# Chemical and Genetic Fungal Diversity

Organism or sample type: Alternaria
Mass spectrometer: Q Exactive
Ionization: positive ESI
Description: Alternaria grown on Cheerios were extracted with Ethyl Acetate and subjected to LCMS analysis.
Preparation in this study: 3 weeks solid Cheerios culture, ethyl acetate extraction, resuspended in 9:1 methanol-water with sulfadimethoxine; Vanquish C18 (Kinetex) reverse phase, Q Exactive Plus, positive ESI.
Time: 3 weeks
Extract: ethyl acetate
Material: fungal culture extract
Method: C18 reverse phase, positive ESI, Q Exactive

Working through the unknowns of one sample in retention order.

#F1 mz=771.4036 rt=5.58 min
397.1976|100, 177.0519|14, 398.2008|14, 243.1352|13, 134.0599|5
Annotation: Tentative composition C44H60NaO10+.
Peak formulas, by exact mass: 397.1976: C22H30NaO5+ | 243.1352: C14H20NaO2+ | 177.0519: C8H10NaO3+

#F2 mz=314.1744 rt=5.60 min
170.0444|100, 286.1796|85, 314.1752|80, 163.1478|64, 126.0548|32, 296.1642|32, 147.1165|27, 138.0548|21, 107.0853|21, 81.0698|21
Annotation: The ion is C19H24NO3+.
Peak formulas, by exact mass: 314.1752: precursor | 296.1642: C19H22NO2+ loss of H2O | 286.1796: C18H24NO2+ loss of CO | 163.1478: C12H19+ | 147.1165: C11H15+ | 138.0548: C7H8NO2+ | 126.0548: C6H8NO2+ | 107.0853: C8H11+ | 81.0698: C6H9+

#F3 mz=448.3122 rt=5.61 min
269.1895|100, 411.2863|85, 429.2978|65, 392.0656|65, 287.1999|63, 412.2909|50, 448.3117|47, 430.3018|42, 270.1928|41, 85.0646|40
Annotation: Tentative composition C27H43O5+. The selected precursor is its M+1 isotope peak.

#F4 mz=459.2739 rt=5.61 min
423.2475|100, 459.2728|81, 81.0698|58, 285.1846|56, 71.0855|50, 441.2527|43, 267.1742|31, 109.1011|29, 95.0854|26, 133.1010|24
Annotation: The ion is C27H39O6+. This scan alone may not settle the call.
Peak formulas, by exact mass: 459.2728: precursor | 285.1846: C19H25O2+ | 267.1742: C19H23O+ | 133.1010: C10H13+ | 109.1011: C8H13+ | 95.0854: C7H11+ | 81.0698: C6H9+ | 71.0855: C5H11+

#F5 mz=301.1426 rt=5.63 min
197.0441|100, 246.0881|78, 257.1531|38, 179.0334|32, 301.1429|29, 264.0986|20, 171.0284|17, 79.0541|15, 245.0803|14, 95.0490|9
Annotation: Tentative composition C18H21O4+.
Peak formulas, by exact mass: 301.1429: precursor | 257.1531: C17H21O2+ loss of CO2 | 246.0881: C14H14O4+• | 245.0803: C14H13O4+ loss of C4H8 | 179.0334: C9H7O4+ | 95.0490: C6H7O+ | 79.0541: C6H7+

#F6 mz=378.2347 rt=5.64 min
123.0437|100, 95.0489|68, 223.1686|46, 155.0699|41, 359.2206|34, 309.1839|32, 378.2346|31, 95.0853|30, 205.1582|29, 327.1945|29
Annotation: Low-mass fragments fit 155.0699 C8H11O3+, 123.0437 C7H7O2+, 95.0853 C7H11+, 95.0489 C6H7O+.

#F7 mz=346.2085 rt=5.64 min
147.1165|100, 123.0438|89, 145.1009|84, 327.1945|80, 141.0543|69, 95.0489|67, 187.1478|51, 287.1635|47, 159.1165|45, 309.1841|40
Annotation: Tentative composition C21H29O4+. The selected precursor is its M+1 isotope peak.

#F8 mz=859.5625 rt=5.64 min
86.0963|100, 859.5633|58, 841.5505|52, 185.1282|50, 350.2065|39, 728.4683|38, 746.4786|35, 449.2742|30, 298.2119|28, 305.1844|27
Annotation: Neutral losses: H2O to 841.5505. Low-mass fragments fit 86.0963 C5H12N+. Often a marker: 86.0963 (leucine or isoleucine immonium); isomers are possible.

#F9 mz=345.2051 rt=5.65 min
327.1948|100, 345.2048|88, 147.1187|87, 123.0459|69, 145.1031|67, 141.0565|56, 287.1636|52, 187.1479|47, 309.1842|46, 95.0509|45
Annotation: The ion is C21H29O4+. This scan alone may not settle the call.
Peak formulas, by exact mass: 345.2048: precursor | 327.1948: C21H27O3+ loss of H2O | 309.1842: C21H25O2+ loss of 2 H2O | 287.1636: C18H23O3+ loss of C3H6O | 187.1479: C14H19+

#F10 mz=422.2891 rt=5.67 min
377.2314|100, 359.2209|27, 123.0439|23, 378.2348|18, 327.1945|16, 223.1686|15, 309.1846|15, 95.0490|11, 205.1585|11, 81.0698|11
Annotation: Likely formula C24H36O5 ([M+NH4]+, ion C24H40NO5+).
Peak formulas, by exact mass: 377.2314: C22H33O5+ loss of C2H7N | 359.2209: C22H31O4+ loss of C2H9NO | 327.1945: C21H27O3+ loss of C3H13NO2 | 309.1846: C21H25O2+ | 223.1686: C14H23O2+ | 205.1585: C14H21O+ | 123.0439: C7H7O2+ | 95.0490: C6H7O+ | 81.0698: C6H9+

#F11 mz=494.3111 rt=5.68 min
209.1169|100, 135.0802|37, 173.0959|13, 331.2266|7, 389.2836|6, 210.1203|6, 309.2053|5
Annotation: Likely CCCCOCCOCC(O)COc1ccc(C(C)(C)c2ccc(OCC(O)CO)cc2)cc1 (C27H40O7, [M+NH4]+). Likely class: Benzene and substituted derivatives.
Peak formulas, by exact mass: 331.2266: C21H31O3+ | 309.2053: C18H29O4+ | 209.1169: C12H17O3+ from *C(C)(C)c1ccc(OCC(O)CO)cc1 | 173.0959: C12H13O+ | 135.0802: C9H11O+
Possible structures for C27H40O7 [M+NH4]+ (probability): 76% CCCCOCCOCC(O)COc1ccc(C(C)(C)c2ccc(OCC(O)CO)cc2)cc1 | 24% none of these

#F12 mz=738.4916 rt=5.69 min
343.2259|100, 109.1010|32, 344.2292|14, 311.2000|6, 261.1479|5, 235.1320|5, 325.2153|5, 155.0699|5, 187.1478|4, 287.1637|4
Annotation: Candidate ion formulas, none certain: C44H68NO8+ 0.42. Low-mass fragments fit 109.1010 C8H13+.

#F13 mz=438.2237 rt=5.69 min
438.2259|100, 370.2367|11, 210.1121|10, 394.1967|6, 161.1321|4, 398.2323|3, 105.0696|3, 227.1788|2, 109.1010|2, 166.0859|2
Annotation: Likely formula C24H33NO5 ([M+Na]+, ion C24H33NNaO5+). This scan alone may not settle the call.
Peak formulas, by exact mass: 438.2259: precursor | 398.2323: C24H32NO4+ loss of HNaO | 370.2367: C23H32NO3+ loss of CHNaO2 | 227.1788: C17H23+ | 210.1121: C11H16NO3+ | 166.0859: C9H12NO2+ | 161.1321: C12H17+ | 109.1010: C8H13+ | 105.0696: C8H9+

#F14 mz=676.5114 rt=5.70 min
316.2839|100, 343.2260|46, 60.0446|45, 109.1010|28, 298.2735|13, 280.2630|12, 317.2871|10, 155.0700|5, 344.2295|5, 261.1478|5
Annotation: Candidate ion formulas, none certain: C40H70NO7+ 0.21. Low-mass fragments fit 155.0700 C8H11O3+, 109.1010 C8H13+, 60.0446 C2H6NO+.

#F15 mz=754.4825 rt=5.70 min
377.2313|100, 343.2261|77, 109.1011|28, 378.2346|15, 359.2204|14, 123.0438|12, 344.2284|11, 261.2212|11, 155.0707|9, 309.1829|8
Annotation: Low-mass fragments fit 123.0438 C7H7O2+, 109.1011 C8H13+.
